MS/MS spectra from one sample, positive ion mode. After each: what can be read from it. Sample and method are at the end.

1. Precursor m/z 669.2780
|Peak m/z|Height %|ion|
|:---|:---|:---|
|169.1021|10|C13H13+|
|227.1449|18|C16H19O+|
|337.1074|20||
|353.0994|16||
|369.1738|5|C15H29O10+|
|409.1627|5||
|429.1896|11|C22H30NaO7+|
|489.2100|16|C24H34NaO9+ loss of C6H12O6|
|549.2333|28||
|550.2389|9||
|609.2527|54|C28H42NaO13+ loss of C2H4O2|
|610.2582|16||
|611.2635|6||
|669.2785|100|precursor|
ID: Best ion formula, uncertain: C30H46NaO15+. Estimated probability 0.69. Retention 5.3 min.

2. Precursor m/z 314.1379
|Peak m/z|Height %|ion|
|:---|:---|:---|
|105.0342|29|C7H5O+|
|149.0307|5||
|149.0599|100|C9H9O2+ loss of C9H11NO2|
|150.0630|11||
|227.0603|3||
|245.0714|4||
|263.0796|2||
ID: Best ion formula, uncertain: C18H20NO4+. A better scan would help confirm this. Estimated probability 0.88. Retention 5.6 min.

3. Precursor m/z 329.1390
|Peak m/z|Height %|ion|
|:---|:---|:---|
|91.0545|2||
|105.0341|21|C7H5O+|
|119.0498|39|C8H7O+|
|120.0554|3||
|149.0598|100|C9H9O2+ loss of C10H12O3|
|150.0615|6||
|163.0758|53|C10H11O2+ loss of C9H10O3|
|164.0795|4||
ID: Tentatively 2-(2-benzoyloxyethoxy)ethyl 4-methylbenzoate, Cc1ccc(C(=O)OCCOCCOC(=O)c2ccccc2)cc1 (C19H20O5, [M+H]+). Class: Benzene and substituted derivatives. Estimated probability 0.62. Retention 6.3 min.
Ranked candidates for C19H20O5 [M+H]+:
2-(2-benzoyloxyethoxy)ethyl 4-methylbenzoate, Cc1ccc(C(=O)OCCOCCOC(=O)c2ccccc2)cc1 (0.62)
something else (0.38)

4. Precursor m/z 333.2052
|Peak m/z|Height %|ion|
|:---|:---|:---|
|105.0346|24|C7H5O+|
|149.0604|100|C9H9O2+ loss of C11H20O2|
|150.0643|11||
|215.0247|3||
|331.1809|2||
|333.2047|4|precursor|
ID: Best ion formula, uncertain: C20H29O4+. A better scan would help confirm this. Estimated probability 0.83. Retention 5.5 min.

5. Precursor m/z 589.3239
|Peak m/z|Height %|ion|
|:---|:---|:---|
|125.0965|29|C8H13O+|
|157.0874|17|C8H13O3+|
|171.1023|28|C9H15O3+|
|175.0969|17|C8H15O4+|
|189.1122|49|C9H17O4+|
|213.1127|42|C11H17O4+|
|227.1290|100|C12H19O4+|
|245.1374|18|C12H21O5+|
|383.2072|58|C20H31O7+|
|397.2239|33|C21H33O7+ loss of C8H16O5|
|401.2175|60|C20H33O8+ loss of C9H16O4|
|402.2195|16||
|415.2338|25|C21H35O8+ loss of C8H14O4|
|571.3130|22|C29H47O11+ loss of H2O|
ID: Best ion formula, uncertain: C29H49O12+. Another ion of the same compound would help confirm this. Estimated probability 0.65. Retention 5.6 min.

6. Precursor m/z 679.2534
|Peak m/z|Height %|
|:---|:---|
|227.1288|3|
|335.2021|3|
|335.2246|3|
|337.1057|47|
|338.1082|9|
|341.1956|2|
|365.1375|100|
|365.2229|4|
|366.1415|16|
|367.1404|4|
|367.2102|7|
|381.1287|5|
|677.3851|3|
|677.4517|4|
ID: Candidate ion formulas, none certain: C40H39O10+, score 0.18. Retention 5.9 min.

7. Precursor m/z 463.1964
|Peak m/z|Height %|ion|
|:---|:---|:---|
|125.0978|2|C8H13O+|
|149.0579|2|C7H10NaO2+|
|217.1428|3|C11H21O4+|
|227.1298|6|C12H19O4+|
|243.0869|12||
|245.1372|3||
|255.1575|3||
|341.1604|5||
|347.1096|11|C16H20NaO7+ loss of C6H12O2|
|348.1120|3||
|425.2530|2||
|443.2639|4||
|461.2537|10||
|463.1960|100|precursor|
ID: Best ion formula, uncertain: C22H32NaO9+. A better scan would help confirm this. Estimated probability 0.78. Retention 5.4 min.

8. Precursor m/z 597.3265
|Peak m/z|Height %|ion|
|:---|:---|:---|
|189.1103|7|C9H17O4+|
|211.0945|4||
|227.1278|8||
|281.1423|4|C15H21O5+|
|337.1021|6||
|338.1122|6||
|387.2344|3||
|407.0579|8||
|409.2240|16||
|410.2182|5||
|437.2151|8|C21H34NaO8+ loss of C8H16O3|
|594.3229|5||
|595.3455|30||
|597.3268|100|precursor|
ID: Ion formula C29H50NaO11+; adduct and structure open. Class: Glycerolipids. Estimated probability 0.98. Retention 5.7 min.

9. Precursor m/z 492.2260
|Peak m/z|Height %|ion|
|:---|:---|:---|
|105.0346|25|C7H5O+|
|107.0838|8||
|129.0542|8|C6H9O3+|
|149.0237|10|C8H5O3+|
|149.0600|100|C9H9O2+|
|150.0634|21||
|163.0758|33|C10H11O2+|
|193.0863|14|C11H13O3+|
|227.1307|9||
|233.0797|45|C13H13O4+|
|261.1106|10|C15H17O4+|
|277.0699|29|C14H13O6+|
|381.0948|40||
|489.2832|14||
ID: Likely formula C25H30O9 ([M+NH4]+, ion C25H34NO9+). Class: Benzene and substituted derivatives. Another ion of the same compound would help confirm this. Estimated probability 0.85. Retention 5.7 min.

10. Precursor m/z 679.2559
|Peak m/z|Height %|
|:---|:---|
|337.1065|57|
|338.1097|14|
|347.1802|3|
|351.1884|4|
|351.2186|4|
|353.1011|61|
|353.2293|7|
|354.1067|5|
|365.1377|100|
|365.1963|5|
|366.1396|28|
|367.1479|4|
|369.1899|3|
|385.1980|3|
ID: Candidate ion formulas, none certain: C33H43O15+, score 0.23; C40H39O10+, score 0.12. Retention 5.1 min.

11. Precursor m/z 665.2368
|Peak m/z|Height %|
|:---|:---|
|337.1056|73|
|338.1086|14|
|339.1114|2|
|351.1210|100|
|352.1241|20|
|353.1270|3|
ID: Candidate ion formulas, none certain: C39H37O10+, score 0.13. Retention 6.3 min.

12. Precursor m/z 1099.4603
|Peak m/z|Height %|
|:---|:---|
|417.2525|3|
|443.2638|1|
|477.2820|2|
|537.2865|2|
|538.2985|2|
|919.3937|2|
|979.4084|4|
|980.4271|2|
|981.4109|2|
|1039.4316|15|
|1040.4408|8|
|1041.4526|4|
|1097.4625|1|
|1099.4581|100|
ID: Neutral losses: C2H4O2 to 1039.4316, C6H12O6 to 919.3937. Retention 6.2 min.

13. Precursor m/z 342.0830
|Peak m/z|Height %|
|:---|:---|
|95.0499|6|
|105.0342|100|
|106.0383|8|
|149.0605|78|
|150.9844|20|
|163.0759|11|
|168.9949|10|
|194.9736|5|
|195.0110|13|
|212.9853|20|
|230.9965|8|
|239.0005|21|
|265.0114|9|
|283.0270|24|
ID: Probably not a sample metabolite as such: calcium adduct ion, CaC17H19N2OCl+. Estimated probability 0.55. Retention 6.0 min.

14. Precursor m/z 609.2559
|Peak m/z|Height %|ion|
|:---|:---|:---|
|143.0887|14||
|227.1417|16||
|309.1469|8||
|337.1050|19||
|353.1041|10|C11H22NaO11+|
|369.1693|12|C20H26NaO5+|
|429.1849|8|C22H30NaO7+ loss of C6H12O6|
|489.2108|25||
|490.2101|13||
|549.2341|66||
|550.2346|17||
|607.3058|16||
|607.3588|11||
|609.2573|100|precursor|
ID: Likely formula C28H42O13 ([M+Na]+, ion C28H42NaO13+). A better scan would help confirm this. Estimated probability 0.89. Retention 5.3 min.

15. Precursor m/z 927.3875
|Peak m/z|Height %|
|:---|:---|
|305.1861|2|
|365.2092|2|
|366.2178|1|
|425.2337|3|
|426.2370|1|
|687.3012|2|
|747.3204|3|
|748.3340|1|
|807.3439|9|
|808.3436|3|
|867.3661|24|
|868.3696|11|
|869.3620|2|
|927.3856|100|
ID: Neutral losses: C2H4O2 to 867.3661, C6H12O6 to 747.3204. Retention 5.8 min.

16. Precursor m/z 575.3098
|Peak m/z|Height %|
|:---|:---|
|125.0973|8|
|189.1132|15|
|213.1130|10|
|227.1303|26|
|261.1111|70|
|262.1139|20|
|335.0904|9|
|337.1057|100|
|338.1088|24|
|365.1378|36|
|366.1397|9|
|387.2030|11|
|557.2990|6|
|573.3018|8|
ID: Best ion formula, uncertain: C28H47O12+. A better scan would help confirm this. Some main peaks are unassigned, so the spectrum may be mixed. Retention 5.5 min.

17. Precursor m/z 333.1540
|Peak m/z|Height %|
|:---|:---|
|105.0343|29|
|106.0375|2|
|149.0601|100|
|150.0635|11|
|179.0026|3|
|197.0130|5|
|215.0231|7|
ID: Likely Diethylene glycol dibenzoate, O=C(OCCOCCOC(=O)c1ccccc1)c1ccccc1 (C18H18O5, [M+NH4]+). The selected precursor is its M+1 isotope peak. Estimated probability 0.73. Retention 6.0 min.

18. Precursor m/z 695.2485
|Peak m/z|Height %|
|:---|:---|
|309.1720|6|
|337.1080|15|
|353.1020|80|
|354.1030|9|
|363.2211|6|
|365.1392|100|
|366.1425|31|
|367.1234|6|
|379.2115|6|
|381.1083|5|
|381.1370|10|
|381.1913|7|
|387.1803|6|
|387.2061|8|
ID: Candidate ion formulas, none certain: C40H39O11+, score 0.16; C28H43N2O18+, score 0.09. Retention 5.2 min.

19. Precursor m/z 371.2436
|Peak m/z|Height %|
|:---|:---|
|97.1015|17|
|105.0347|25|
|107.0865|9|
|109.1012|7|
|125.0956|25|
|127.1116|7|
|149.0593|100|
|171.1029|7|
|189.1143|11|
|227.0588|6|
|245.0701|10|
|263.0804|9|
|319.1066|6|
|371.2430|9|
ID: Low-mass fragments fit 107.0865 C8H11+, 97.1015 C7H13+. Retention 6.1 min.

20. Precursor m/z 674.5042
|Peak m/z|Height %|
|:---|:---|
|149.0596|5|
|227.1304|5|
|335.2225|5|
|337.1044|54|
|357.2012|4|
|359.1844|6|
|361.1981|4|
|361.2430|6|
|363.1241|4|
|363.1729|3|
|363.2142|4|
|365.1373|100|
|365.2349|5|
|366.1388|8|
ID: Best ion formula, uncertain: C33H72NO12+. Retention 5.9 min.

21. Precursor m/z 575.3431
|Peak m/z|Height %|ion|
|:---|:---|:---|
|125.0973|39|C8H13O+|
|171.1028|36|C9H15O3+|
|189.1117|64|C9H17O4+|
|227.1278|72|C12H19O4+|
|245.1385|29|C12H21O5+|
|261.1098|67|C15H17O4+|
|337.1067|100||
|338.1080|25||
|365.1382|33||
|369.2294|43|C20H33O6+|
|387.2397|52|C20H35O7+ loss of C9H16O4|
|415.2369|33|C21H35O8+ loss of C8H16O3|
|539.3195|17|C29H47O9+ loss of 2 H2O|
|557.3347|22|C29H49O10+ loss of H2O|
ID: Best ion formula, uncertain: C29H51O11+. Estimated probability 0.72. Retention 5.7 min.

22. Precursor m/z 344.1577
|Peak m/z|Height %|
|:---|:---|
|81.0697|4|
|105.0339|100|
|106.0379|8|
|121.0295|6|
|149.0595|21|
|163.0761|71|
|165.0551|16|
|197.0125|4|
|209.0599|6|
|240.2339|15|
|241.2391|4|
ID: Tentatively Di(propylene glycol) dibenzoate, CC(COCC(C)OC(=O)c1ccccc1)OC(=O)c1ccccc1 or a related isomer (C20H22O5, [M+H]+). The selected precursor is its M+1 isotope peak. Estimated probability 0.56. Retention 5.2 min.

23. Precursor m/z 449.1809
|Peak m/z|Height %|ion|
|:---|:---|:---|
|121.1019|6|C9H13+|
|125.0963|7|C8H13O+|
|139.1101|6|C7H16NaO+|
|189.1114|5|C9H17O4+|
|203.1274|5|C10H19O4+|
|227.1295|5|C12H19O4+|
|233.0810|5||
|245.1395|7|C12H21O5+|
|259.1547|10||
|333.0957|24|C15H18NaO7+ loss of C6H12O2|
|411.2432|5||
|447.2405|8||
|447.2753|5||
|449.1805|100|precursor|
ID: Best ion formula, uncertain: C21H30NaO9+. A better scan would help confirm this. Estimated probability 0.85. Retention 5.0 min.

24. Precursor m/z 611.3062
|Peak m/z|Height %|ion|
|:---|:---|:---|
|125.0984|2||
|189.1137|2|C9H17O4+|
|197.0809|2||
|211.0961|4||
|213.1154|2||
|227.1297|4|C12H19O4+|
|401.2169|2||
|423.2006|19||
|424.2009|6||
|425.2097|2||
|437.2195|9||
|438.2215|3||
|609.3232|5||
|611.3055|100|precursor|
ID: Best ion formula, uncertain: C29H48NaO12+. Retention 5.6 min.

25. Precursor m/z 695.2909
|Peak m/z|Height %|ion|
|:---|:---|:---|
|253.1607|17|C18H21O+|
|254.1656|8||
|337.1058|15||
|365.1347|17||
|371.2081|9||
|379.2114|11||
|383.2050|8||
|385.1921|11||
|409.1657|7||
|575.2507|19||
|635.2723|35||
|636.2712|15||
|693.3829|15||
|695.2897|100|precursor|
ID: Likely formula C32H48O15 ([M+Na]+, ion C32H48NaO15+). A better scan would help confirm this. Estimated probability 0.72. Retention 5.5 min.

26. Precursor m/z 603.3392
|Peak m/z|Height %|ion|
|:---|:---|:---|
|125.0967|31|C8H13O+|
|153.0908|14|C9H13O2+|
|171.1025|31|C9H15O3+|
|189.1127|55|C9H17O4+|
|227.1283|100|C12H19O4+|
|228.1323|15||
|365.1362|12||
|379.2105|11|C21H31O6+|
|397.2229|60|C21H33O7+|
|398.2291|16||
|415.2340|65|C21H35O8+ loss of C9H16O4|
|416.2400|16||
|567.3181|13|C30H47O10+ loss of 2 H2O|
|585.3275|17|C30H49O11+ loss of H2O|
ID: Best ion formula, uncertain: C30H51O12+. Retention 5.8 min.

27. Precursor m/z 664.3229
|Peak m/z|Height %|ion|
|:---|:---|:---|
|169.1020|28|C13H13+|
|185.1317|14|C14H17+|
|227.1419|68|C16H19O+|
|287.1639|29|C18H23O3+|
|337.1069|100|C20H17O5+|
|347.1862|25|C20H27O5+|
|349.2031|12|C20H29O5+|
|351.2129|12|C27H27+|
|353.1013|86|C20H17O6+|
|353.1951|20|C19H29O6+|
|409.1623|19||
|489.2112|18||
|549.2353|30|C28H37O11+ loss of C2H13NO4|
|609.2526|47||
ID: Best ion formula, uncertain: C30H50NO15+. Another ion of the same compound would help confirm this. Estimated probability 0.54. Retention 5.3 min.

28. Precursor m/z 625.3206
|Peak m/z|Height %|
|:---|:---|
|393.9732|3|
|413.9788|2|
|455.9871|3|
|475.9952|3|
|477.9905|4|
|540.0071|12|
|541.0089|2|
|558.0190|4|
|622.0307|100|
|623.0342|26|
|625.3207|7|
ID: Best ion formula, uncertain: C30H50NaO12+. A better scan would help confirm this. Some main peaks are unassigned, so the spectrum may be mixed. Retention 5.8 min.

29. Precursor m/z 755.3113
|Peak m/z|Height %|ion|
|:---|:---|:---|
|195.1174|3|C15H15+|
|253.1597|11||
|313.1817|7||
|409.1637|4||
|410.1706|2||
|515.2263|6||
|575.2485|8|C28H40NaO11+ loss of C6H12O6|
|576.2573|4||
|635.2693|18||
|636.2747|6||
|695.2927|41||
|696.2948|11||
|697.3003|4||
|755.3127|100|precursor|
ID: Best ion formula, uncertain: C34H52NaO17+. Estimated probability 0.67. Retention 5.5 min.

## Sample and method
Organism or sample type: Homo sapiens
MS platform: maXis
Preparation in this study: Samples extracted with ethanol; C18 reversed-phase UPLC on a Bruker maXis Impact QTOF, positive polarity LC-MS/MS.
Clinical group: healthy late preterm infant
Method: C18 RP-UPLC maXis Impact positive mode
Material: skin swab
